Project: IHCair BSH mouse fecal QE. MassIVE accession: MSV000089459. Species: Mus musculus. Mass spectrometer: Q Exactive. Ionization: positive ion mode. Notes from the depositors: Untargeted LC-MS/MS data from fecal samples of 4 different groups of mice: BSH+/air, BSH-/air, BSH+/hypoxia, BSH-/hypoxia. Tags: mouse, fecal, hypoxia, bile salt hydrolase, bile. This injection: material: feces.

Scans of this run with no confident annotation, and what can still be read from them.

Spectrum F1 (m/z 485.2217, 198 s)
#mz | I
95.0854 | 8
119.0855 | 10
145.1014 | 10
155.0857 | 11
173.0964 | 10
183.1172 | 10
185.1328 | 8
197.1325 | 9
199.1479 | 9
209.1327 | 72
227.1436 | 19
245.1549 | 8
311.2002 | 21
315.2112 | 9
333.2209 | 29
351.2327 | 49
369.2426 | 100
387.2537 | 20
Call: Ion C24H37O8S+, likely [M+H]+ of C24H36O8S; structure open.

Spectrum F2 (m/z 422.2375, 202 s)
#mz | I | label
97.0649 | 8 | C6H9O+
97.1012 | 14 | C7H13+
125.0598 | 17 | C7H9O2+
125.0963 | 27 | C8H13O+
143.0704 | 31 | C7H11O3+
166.1230 | 16 | C10H16NO+
171.1021 | 12 | C9H15O3+
189.1122 | 25 | C9H17O4+
194.1177 | 20 | C11H16NO2+
199.0968 | 33 | C10H15O4+
201.1124 | 8 | C10H17O4+
213.1126 | 6 | C11H17O4+
217.1071 | 22 | C10H17O5+
227.1280 | 94 | C12H19O4+
229.1433 | 10 | C12H21O4+
245.1386 | 31 | C12H21O5+
369.1916 | 9 | C19H29O7+ (loss of 2 H2O + NH3)
387.2021 | 100 | C19H31O8+ (loss of H2O + NH3)
Call: Best ion formula, uncertain: C19H36NO9+.

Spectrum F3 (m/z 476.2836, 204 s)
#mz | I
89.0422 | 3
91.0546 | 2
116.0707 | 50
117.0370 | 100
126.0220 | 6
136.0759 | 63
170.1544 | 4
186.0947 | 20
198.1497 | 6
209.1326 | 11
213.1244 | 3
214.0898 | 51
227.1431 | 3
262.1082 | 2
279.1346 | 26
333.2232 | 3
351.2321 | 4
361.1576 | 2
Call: Candidate ion formulas, none certain: C27H42NO4S+ 0.73. Under C27H42NO4S+: assigned ions: 214.0898 C10H16NO2S+, 209.1326 C16H17+, 198.1497 C11H20NO2+, 186.0947 C9H16NOS+, 136.0759 C8H10NO+, 126.0220 C2H8NO3S+, 117.0370 C5H9OS+, 116.0707 C5H10NO2+.

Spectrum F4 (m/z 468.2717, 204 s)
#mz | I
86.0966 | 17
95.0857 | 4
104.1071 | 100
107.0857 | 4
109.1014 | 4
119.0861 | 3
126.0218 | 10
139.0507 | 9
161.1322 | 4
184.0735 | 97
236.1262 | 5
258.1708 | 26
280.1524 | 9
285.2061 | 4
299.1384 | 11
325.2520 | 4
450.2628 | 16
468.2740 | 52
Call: Mass differences fit H2O to 450.2628. Small ions: 104.1071 C5H14NO+, 86.0966 C5H12N+. Commonly read as 104.1071 (choline), though other structures fit. Candidate ion formulas, none certain: C23H38N3O7+ 0.41.

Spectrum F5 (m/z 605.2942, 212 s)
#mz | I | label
124.0756 | 9 | C7H10NO+
148.0756 | 3 | 
166.0866 | 12 | C9H12NO2+
180.1021 | 100 | C10H14NO2+
229.1329 | 4 | 
243.1135 | 7 | C14H15N2O2+
285.1240 | 10 | C16H17N2O3+
289.1547 | 13 | C16H21N2O3+
299.1399 | 10 | C17H19N2O3+
301.1220 | 3 | 
301.1552 | 29 | C17H21N2O3+
303.1345 | 21 | C16H19N2O4+
303.1709 | 54 | C17H23N2O3+
315.1342 | 3 | 
452.2193 | 3 | 
462.2029 | 5 | C26H28N3O5+
480.2126 | 12 | C26H30N3O6+
605.2908 | 5 | precursor
Call: Ion C33H41N4O7+, likely [M+H]+ of C33H40N4O7; structure open. Class: Tetrapyrroles and derivatives. Estimated probability 0.87.

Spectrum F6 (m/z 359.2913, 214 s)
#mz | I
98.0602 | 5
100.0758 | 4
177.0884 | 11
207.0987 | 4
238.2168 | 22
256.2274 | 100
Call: Small ions: 98.0602 C5H8NO+. Candidate ion formulas, none certain: C19H39N2O4+ 0.37.

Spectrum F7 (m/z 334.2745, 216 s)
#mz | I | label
91.0544 | 33 | C7H7+
242.2119 | 22 | C14H28NO2+ (loss of C7H8)
334.2745 | 100 | precursor
Call: Ion formula C21H36NO2+; adduct and structure open. Estimated probability 0.99.
Ranked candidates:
  benzyl-(2-decoxy-2-oxoethyl)-dimethylazanium, CCCCCCCCCCOC(=O)C[N+](C)(C)Cc1ccccc1 as [M]+: 0.30
  benzyl N-tridecylcarbamate, CCCCCCCCCCCCCNC(=O)OCc1ccccc1 as [M+H]+: 0.08
  benzyl-dimethyl-(3-nonoxy-3-oxopropyl)azanium, CCCCCCCCCOC(=O)CC[N+](C)(C)Cc1ccccc1 as [M]+: 0.08
  other: 0.54

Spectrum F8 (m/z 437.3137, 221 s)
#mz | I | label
88.0759 | 100 | C4H10NO+
95.0857 | 4 | 
101.0598 | 6 | C5H9O2+
111.0443 | 15 | C6H7O2+
112.0477 | 5 | 
129.0547 | 21 | C6H9O3+
130.0582 | 8 | 
131.0815 | 10 | C5H11N2O2+
147.0649 | 7 | C6H11O4+
148.0689 | 4 | 
183.1021 | 5 | C10H15O3+
201.1124 | 21 | C10H17O4+
202.1154 | 21 | 
228.1319 | 5 | 
307.2387 | 5 | C18H31N2O2+
330.1634 | 5 | 
350.2444 | 61 | C19H32N3O3+ (loss of C4H9NO)
402.2213 | 11 | 
Call: Ion C23H41N4O4+, likely [M+H]+ of C23H40N4O4; structure open. Class: Oxazinanes. A better scan would help confirm this. Estimated probability 0.88.
Ranked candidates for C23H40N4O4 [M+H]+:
  O=C(NC1CCC(CC2CCC(NC(=O)N3CCOCC3)CC2)CC1)N1CCOCC1 (in silico): 0.18
  other: 0.82

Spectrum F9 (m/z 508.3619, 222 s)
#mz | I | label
100.0758 | 100 | C5H10NO+
101.0600 | 7 | C5H9O2+
105.0701 | 3 | 
118.0865 | 14 | C5H12NO2+
135.1171 | 3 | 
159.1173 | 4 | C12H15+
161.1330 | 3 | 
213.1640 | 4 | 
319.2421 | 3 | 
337.2541 | 6 | 
355.2637 | 50 | 
356.2674 | 4 | 
357.2700 | 32 | 
373.2745 | 25 | C24H37O3+
375.2804 | 14 | 
454.3335 | 8 | C29H44NO3+ (loss of 3 H2O)
472.3436 | 16 | C29H46NO4+ (loss of 2 H2O)
490.3545 | 4 | C29H48NO5+ (loss of H2O)
Call: [M+H]+ of C29H49NO6; a weak lead is Val-CA, CC(C)C(NC(=O)CCC(C)C1CCC2C3C(O)CC4CC(O)CCC4(C)C3CC(O)C12C)C(=O)O or something close to it. Class: Steroids and steroid derivatives. Estimated probability 0.52.

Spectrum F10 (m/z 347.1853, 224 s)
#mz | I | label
93.0699 | 2 | 
107.0856 | 8 | C8H11+
133.0648 | 11 | C9H9O+
147.0808 | 3 | 
173.0964 | 3 | 
181.1020 | 2 | 
195.1172 | 3 | 
197.1328 | 2 | 
199.1120 | 3 | 
211.1481 | 2 | 
227.1801 | 7 | C17H23+
237.1643 | 25 | C18H21+
255.1745 | 46 | C18H23O+ (loss of C2H4O4)
273.1849 | 4 | 
283.1696 | 10 | C19H23O2+ (loss of CH2O2 + H2O)
301.1801 | 100 | C19H25O3+ (loss of CH2O2)
329.1753 | 16 | C20H25O4+ (loss of H2O)
347.1845 | 15 | precursor
Call: Ion C20H27O5+, likely [M+H]+ of C20H26O5; structure open. A better scan would help confirm this. Estimated probability 0.85.
Ranked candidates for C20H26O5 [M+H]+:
  C=C1CC23CC1C(=O)CC2C1(C)CCCC(C)(C(=O)O)C1C3C(=O)O: 0.05
  Gibberellin A37, C=C1CC23CC1CCC2C12CCC(O)C(C)(C(=O)OC1)C2C3C(=O)O: 0.05
  other: 0.90

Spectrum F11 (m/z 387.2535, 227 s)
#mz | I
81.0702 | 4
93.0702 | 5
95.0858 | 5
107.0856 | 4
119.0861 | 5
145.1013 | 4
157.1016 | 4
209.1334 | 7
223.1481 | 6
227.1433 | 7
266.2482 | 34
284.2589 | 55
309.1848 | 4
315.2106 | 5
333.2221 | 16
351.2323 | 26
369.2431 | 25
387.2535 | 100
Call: Ion formula C24H35O4+; adduct and structure open. May be an in-source fragment.

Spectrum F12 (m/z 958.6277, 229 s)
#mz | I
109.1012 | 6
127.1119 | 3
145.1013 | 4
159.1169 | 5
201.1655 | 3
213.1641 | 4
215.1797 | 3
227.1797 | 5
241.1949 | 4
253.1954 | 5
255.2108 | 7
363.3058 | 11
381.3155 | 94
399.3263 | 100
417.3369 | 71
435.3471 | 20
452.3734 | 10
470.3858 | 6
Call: Small ions: 159.1169 C12H15+, 109.1012 C8H13+.

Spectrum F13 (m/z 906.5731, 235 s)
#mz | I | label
126.0222 | 69 | C2H8NO3S+
129.0166 | 2 | 
159.1173 | 3 | 
199.1479 | 2 | 
208.0632 | 3 | 
319.2431 | 7 | C24H31+
324.0052 | 2 | 
337.2527 | 22 | C24H33O+
355.2637 | 25 | C24H35O2+
462.2673 | 20 | C26H40NO4S+
480.2783 | 100 | 
609.6296 | 3 | 
Call: Ion C50H84NO11S+, likely [M+H]+ of C50H83NO11S; structure open. Estimated probability 0.90.

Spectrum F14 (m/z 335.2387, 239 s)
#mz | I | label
95.0859 | 14 | C7H11+
119.0856 | 9 | C9H11+
183.1181 | 7 | 
199.1496 | 6 | 
209.1326 | 88 | C16H17+
223.1488 | 11 | C17H19+
225.1642 | 6 | C17H21+
227.1432 | 64 | C16H19O+
235.1478 | 22 | C18H19+
241.1584 | 7 | C17H21O+ (loss of C7H10)
253.0179 | 9 | 
253.1588 | 19 | C18H21O+ (loss of C6H10)
263.1801 | 7 | C20H23+ (loss of C4H8O)
275.1796 | 7 | C21H23+ (loss of C3H8O)
279.1737 | 7 | C20H23O+ (loss of C4H8)
291.2113 | 10 | C22H27+ (loss of C2H4O)
317.2269 | 80 | C24H29+ (loss of H2O)
335.2379 | 100 | precursor
Call: Best ion formula, uncertain: C24H31O+. May be an in-source fragment. Estimated probability 0.85.

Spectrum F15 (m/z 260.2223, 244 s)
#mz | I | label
88.0758 | 52 | C4H10NO+
106.0863 | 100 | C4H12NO2+ (*N(CCO)CCO)
199.1694 | 26 | C12H23O2+ (loss of C2H7NO)
242.2117 | 4 | C14H28NO2+ (loss of H2O)
260.2223 | 18 | precursor
Call: [M+H]+ of C14H29NO3, probably N,N-bis(2-hydroxyethyl)decanamide, CCCCCCCCCC(=O)N(CCO)CCO. Class: Fatty Acyls. Estimated probability 0.77.
Ranked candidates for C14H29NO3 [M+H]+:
  N,N-bis(2-hydroxyethyl)decanamide, CCCCCCCCCC(=O)N(CCO)CCO: 0.77
  other: 0.23

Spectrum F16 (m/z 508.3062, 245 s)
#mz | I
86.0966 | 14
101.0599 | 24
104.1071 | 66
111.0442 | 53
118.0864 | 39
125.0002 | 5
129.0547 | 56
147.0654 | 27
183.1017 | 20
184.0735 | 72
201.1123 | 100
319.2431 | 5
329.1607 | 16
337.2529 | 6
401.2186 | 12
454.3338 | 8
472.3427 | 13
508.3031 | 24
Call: Candidate ion formulas, none certain: C31H42NO5+ 0.90. Under C31H42NO5+: main product ions: 337.2529 C24H33O+, 319.2431 C24H31+, 201.1123 C10H17O4+, 183.1017 C10H15O3+, 147.0654 C6H11O4+, 129.0547 C6H9O3+, 118.0864 C5H12NO2+, 111.0442 C6H7O2+, 104.1071 C5H14NO+, 101.0599 C5H9O2+, 86.0966 C5H12N+.

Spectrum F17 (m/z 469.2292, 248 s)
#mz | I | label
81.0706 | 10 | C6H9+
93.0702 | 9 | C7H9+
97.0650 | 53 | C6H9O+
109.0651 | 13 | C7H9O+
109.1015 | 10 | C8H13+
123.0807 | 13 | C8H11O+
133.0651 | 18 | C9H9O+
135.1174 | 10 | C10H15+
147.1169 | 11 | C11H15+
157.1014 | 10 | C12H13+
159.1175 | 15 | C12H15+
163.1122 | 9 | C11H15O+
175.1120 | 10 | C12H15O+
177.1281 | 10 | C12H17O+
235.1700 | 21 | C15H23O2+
335.2377 | 25 | 
353.2476 | 48 | 
371.2583 | 100 | C24H35O3+ (loss of H2O4S)
Call: Ion C24H37O7S+, likely [M+H]+ of C24H36O7S; structure open. Class: Steroids and steroid derivatives. Estimated probability 0.87.

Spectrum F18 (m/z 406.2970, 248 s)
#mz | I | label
126.0224 | 7 | 
145.1013 | 5 | C11H13+
159.1174 | 9 | C12H15+
183.1180 | 4 | C14H15+
197.1336 | 5 | C15H17+
211.1492 | 6 | C16H19+
243.1395 | 7 | 
245.1541 | 6 | C16H21O2+
252.1866 | 4 | 
253.1951 | 5 | 
259.1702 | 5 | C17H23O2+
271.1698 | 7 | 
307.2430 | 5 | C23H31+ (loss of CH9NO4)
311.2027 | 7 | 
335.2389 | 14 | C24H31O+ (loss of H9NO3)
353.2478 | 100 | C24H33O2+ (loss of 2 H2O + NH3)
371.2584 | 96 | C24H35O3+ (loss of H2O + NH3)
389.2697 | 7 | C24H37O4+ (loss of NH3)
Call: Tentatively 3,12-Diketocholanic acid, CC(CCC(=O)O)C1CCC2C3CCC4CC(=O)CCC4(C)C3CC(=O)C12C (C24H36O4, [M+NH4]+). Class: Steroids and steroid derivatives. Estimated probability 0.55.
Ranked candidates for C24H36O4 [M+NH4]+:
  3,12-Diketocholanic acid, CC(CCC(=O)O)C1CCC2C3CCC4CC(=O)CCC4(C)C3CC(=O)C12C: 0.55
  3beta-Hydroxy-19-oxochol-5-en-24-oic Acid, CC(CCC(=O)O)C1CCC2C3CC=C4CC(O)CCC4(C=O)C3CCC12C: 0.04
  CC(CCC(=O)O)C1CC(=O)C2=C3CCC4CC(O)CCC4(C)C3CCC21C: 0.04
  other: 0.37

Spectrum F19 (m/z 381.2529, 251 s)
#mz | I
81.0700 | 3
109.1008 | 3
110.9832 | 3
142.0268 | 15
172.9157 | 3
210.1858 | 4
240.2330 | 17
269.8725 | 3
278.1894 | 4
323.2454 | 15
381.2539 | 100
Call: Mass differences fit C2H8NO4P to 240.2330. Small ions: 109.1008 C8H13+, 81.0700 C6H9+.

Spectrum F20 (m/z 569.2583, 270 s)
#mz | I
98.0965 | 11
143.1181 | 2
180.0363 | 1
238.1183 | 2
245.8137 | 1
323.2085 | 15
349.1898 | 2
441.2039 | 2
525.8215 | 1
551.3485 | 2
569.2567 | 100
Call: Ion formula C26H42NaO12+; adduct and structure open. Another ion of the same compound would help confirm this.

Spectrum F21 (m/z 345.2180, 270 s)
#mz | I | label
85.0286 | 39 | C4H5O2+
86.0319 | 11 | 
100.1121 | 5 | C6H14N+
117.0549 | 5 | C5H9O3+
117.1390 | 6 | C6H17N2+
143.1182 | 24 | C7H15N2O+
146.0600 | 18 | C9H8NO+
147.0554 | 16 | C8H7N2O+
161.0718 | 5 | C9H9N2O+
172.0398 | 6 | C10H6NO2+
203.1757 | 16 | C10H23N2O2+
205.0603 | 5 | C10H9N2O3+
206.0691 | 8 | 
207.0772 | 6 | C10H11N2O3+
219.0758 | 13 | C11H11N2O3+
284.2013 | 29 | C19H26NO+ (loss of CH3NO2)
285.1966 | 95 | C18H25N2O+ (loss of C2H4O2)
345.2181 | 100 | precursor
Call: Ion C20H29N2O3+, likely [M+H]+ of C20H28N2O3; structure open. A better scan would help confirm this. Estimated probability 0.76.

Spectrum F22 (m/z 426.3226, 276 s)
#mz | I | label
107.0856 | 4 | C8H11+
133.1014 | 3 | 
145.1017 | 5 | C11H13+
147.1172 | 6 | C11H15+
159.1169 | 6 | C12H15+
161.1326 | 4 | 
171.1381 | 25 | C10H19O2+
199.1482 | 5 | C15H19+
213.1638 | 6 | C16H21+
245.1533 | 6 | 
247.1691 | 4 | 
261.1854 | 3 | 
319.2431 | 5 | 
337.2527 | 8 | C24H33O+ (loss of H11NO4)
355.2635 | 100 | C24H35O2+ (loss of H9NO3)
373.2742 | 54 | C24H37O3+ (loss of 2 H2O + NH3)
380.2218 | 7 | 
408.2169 | 5 | 
Call: Tentatively Muricholic acid, CC(CCC(=O)O)C1CCC2C3C(O)C(O)C4CC(O)CCC4(C)C3CCC12C (C24H40O5, [M+NH4]+). Class: Steroids and steroid derivatives. Estimated probability 0.70.
Ranked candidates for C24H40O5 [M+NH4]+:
  Muricholic acid, CC(CCC(=O)O)C1CCC2C3C(O)C(O)C4CC(O)CCC4(C)C3CCC12C: 0.70
  CC(CCC(=O)O)C1CCC2C3C(O)CC4CC(O)CCC4(C)C3C(O)CC12C: 0.05
  other: 0.25

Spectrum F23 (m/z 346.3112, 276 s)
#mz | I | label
81.0700 | 1 | 
85.0286 | 1 | 
91.0544 | 31 | C7H7+
119.0857 | 1 | 
254.2481 | 22 | C16H32NO+ (loss of C7H8)
346.3110 | 100 | precursor
Call: Ion C23H40NO+, likely [M]+ of C23H40NO; structure open. Class: Benzene and substituted derivatives. Estimated probability 0.89.
Ranked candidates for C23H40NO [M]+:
  CC(=O)CCCCCCCCCCCC[N+](C)(C)Cc1ccccc1: 0.06
  CCCCCCCCCCCC(=O)CC[N+](C)(C)Cc1ccccc1 (in silico): 0.04
  CCCCCCCCC(=O)CCCCC[N+](C)(C)Cc1ccccc1 (in silico): 0.03
  other: 0.87

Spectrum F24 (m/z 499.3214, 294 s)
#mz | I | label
85.0651 | 5 | C5H9O+
108.0118 | 3 | 
126.0221 | 100 | C2H8NO3S+
135.1169 | 3 | 
161.1327 | 3 | 
229.1589 | 3 | 
229.1953 | 5 | C17H25+
339.2685 | 12 | C24H35O+
357.2768 | 2 | 
482.2941 | 43 | C26H44NO5S+ (loss of NH3)
Call: Best ion formula, uncertain: C26H47N2O5S+. Class: Steroids and steroid derivatives. Estimated probability 0.67.

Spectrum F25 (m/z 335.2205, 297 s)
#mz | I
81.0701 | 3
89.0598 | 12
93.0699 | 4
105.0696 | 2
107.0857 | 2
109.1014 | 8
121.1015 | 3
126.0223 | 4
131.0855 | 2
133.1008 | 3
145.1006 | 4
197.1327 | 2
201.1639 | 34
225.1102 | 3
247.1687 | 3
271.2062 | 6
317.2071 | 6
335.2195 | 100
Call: Candidate ion formulas, none certain: C20H31O4+ 0.82. Under C20H31O4+: fragment formulas: 271.2062 C19H27O+, 247.1687 C16H23O2+, 201.1639 C15H21+, 145.1006 C11H13+, 133.1008 C10H13+, 131.0855 C10H11+, 121.1015 C9H13+, 109.1014 C8H13+, 107.0857 C8H11+, 105.0696 C8H9+, 93.0699 C7H9+, 81.0701 C6H9+. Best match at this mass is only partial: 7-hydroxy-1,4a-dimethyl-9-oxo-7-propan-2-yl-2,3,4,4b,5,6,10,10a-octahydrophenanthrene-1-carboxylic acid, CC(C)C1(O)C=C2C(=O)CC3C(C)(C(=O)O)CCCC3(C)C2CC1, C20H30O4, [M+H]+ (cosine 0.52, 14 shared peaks).
